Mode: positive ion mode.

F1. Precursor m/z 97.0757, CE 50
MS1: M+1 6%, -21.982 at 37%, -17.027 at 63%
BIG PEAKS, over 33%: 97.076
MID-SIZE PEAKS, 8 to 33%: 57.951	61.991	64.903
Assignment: Composition C5H9N2+; not identified further. A better scan would help confirm this. Retention 815 s.

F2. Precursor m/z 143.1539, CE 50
BIG PEAKS, over 33%: 45.344	72.081 [C4H10N+ (loss of C4H9N)]	100.112 [C6H14N+ (loss of C2H5N)]
Assignment: Composition C8H19N2+; not identified further. (p = 1.00) The spectrum may be mixed. Retention 816 s.

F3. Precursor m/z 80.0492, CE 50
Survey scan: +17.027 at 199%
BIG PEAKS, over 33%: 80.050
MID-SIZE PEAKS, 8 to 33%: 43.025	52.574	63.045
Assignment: Best ion formula, uncertain: C5H6N+. May be an in-source fragment. Retention 816 s.

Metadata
Mass spectrometer: Thermo Orbitrap Exploris 240
Sample: run type: blank
Title: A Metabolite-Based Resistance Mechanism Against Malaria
